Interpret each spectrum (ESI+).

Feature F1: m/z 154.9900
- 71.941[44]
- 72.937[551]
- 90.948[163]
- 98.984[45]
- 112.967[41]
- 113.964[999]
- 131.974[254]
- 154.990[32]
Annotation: Likely inorganic or metal-containing ion. Observed at 439 s.

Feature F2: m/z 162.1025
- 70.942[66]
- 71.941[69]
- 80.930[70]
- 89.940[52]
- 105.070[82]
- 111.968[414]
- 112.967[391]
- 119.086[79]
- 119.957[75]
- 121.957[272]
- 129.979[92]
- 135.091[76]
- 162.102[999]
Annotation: Likely inorganic or metal-containing ion. Observed at 439 s.

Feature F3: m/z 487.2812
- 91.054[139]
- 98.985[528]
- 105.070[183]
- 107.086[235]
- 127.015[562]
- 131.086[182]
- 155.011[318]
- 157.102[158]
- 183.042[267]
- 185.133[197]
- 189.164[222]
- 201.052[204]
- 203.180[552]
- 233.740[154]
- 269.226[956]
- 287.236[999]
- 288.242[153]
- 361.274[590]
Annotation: C25H44O7P+; most likely C25H43O7P as [M+H]+. No structure assigned. Likely class: Glycerophospholipids. A better scan would help confirm this. Observed at 441 s.
Peak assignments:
91.054 C7H7+
98.985 H4O4P+
105.070 C8H9+
107.086 C8H11+
127.015 C2H8O4P+
131.086 C10H11+
155.011 C3H8O5P+
157.102 C12H13+
183.042 C5H12O5P+
185.133 C14H17+
189.164 C14H21+
201.052 C5H14O6P+
203.180 C15H23+
269.226 C20H29+
287.236 C20H31O+
361.274 C23H37O3+
Ranked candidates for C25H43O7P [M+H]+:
CCCCCC=CCC=CCC=CCC=CCCCC(=O)OCC(O)COP(=O)(O)OCC (in silico): 0.14
CCCCCC=CCC=CCC=CCC=CCCCC(=O)OC(CO)COP(=O)(O)OCC (in silico): 0.03
other: 0.83

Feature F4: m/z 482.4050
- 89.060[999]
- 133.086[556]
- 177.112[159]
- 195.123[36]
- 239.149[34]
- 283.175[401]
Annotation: C25H56NO7+; most likely C25H52O7 as [M+NH4]+. No structure assigned. Likely class: Organooxygen compounds. Observed at 442 s.
Peak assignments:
283.175 C12H27O7+
Ranked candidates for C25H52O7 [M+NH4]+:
CCCCCCCCCCCCCOCCOCCOCCOCCOCCOCCO: 0.27
CCCCCCCCCCCC(C)OCCOCCOCCOCCOCCOCCO (in silico): 0.08
other: 0.65

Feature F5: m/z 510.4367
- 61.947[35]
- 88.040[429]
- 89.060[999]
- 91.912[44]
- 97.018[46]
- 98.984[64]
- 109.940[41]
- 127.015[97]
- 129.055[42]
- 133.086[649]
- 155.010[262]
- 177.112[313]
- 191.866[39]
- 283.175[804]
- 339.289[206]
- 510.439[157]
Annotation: Tentative composition C27H60NO7+. Observed at 443 s.
Peak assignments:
129.055 C6H9O3+
283.175 C12H27O7+
510.439 C27H60NO7+ precursor

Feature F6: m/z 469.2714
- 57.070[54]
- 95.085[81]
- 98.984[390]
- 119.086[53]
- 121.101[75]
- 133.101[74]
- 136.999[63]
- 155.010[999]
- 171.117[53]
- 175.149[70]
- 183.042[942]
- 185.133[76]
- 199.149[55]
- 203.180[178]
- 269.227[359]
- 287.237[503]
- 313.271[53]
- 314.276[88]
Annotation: Tentative composition C25H42O6P+. Another ion of the same compound would help confirm this. Observed at 443 s.
Peak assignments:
57.070 C4H9+
95.085 C7H11+
98.984 H4O4P+
119.086 C9H11+
121.101 C9H13+
133.101 C10H13+
136.999 C3H6O4P+
155.010 C3H8O5P+
171.117 C13H15+
183.042 C5H12O5P+
185.133 C14H17+
199.149 C15H19+
203.180 C15H23+
269.227 C20H29+
287.237 C20H31O+

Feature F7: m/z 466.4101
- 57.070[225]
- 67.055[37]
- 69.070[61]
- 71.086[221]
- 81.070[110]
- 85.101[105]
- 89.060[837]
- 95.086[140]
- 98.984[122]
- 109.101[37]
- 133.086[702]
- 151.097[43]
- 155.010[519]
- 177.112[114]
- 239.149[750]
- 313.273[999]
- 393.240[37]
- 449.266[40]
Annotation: Ion formula C25H56NO6+; adduct and structure open. Observed at 444 s.
Peak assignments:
57.070 C4H9+
69.070 C5H9+
71.086 C5H11+
81.070 C6H9+
85.101 C6H13+
95.086 C7H11+
151.097 C6H15O4+
239.149 C10H23O6+

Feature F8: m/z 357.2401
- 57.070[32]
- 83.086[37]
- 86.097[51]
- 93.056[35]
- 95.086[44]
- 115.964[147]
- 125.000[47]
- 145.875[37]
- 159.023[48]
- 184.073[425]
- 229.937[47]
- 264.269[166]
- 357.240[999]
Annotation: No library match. Formula: undetermined. Fragments with one fitting formula: 95.086 C7H11+, 86.097 C5H12N+, 83.086 C6H11+, 57.070 C4H9+. Observed at 444 s.

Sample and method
Source: Mus musculus
Instrument: Q Exactive
Preparation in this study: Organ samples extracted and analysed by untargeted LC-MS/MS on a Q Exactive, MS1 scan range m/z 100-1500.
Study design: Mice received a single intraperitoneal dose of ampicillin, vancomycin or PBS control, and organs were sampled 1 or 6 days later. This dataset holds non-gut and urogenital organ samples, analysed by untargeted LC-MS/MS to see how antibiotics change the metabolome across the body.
Sex: female
Project: ABX 3D Mouse Plates 22-28
Keywords: 3DMouse
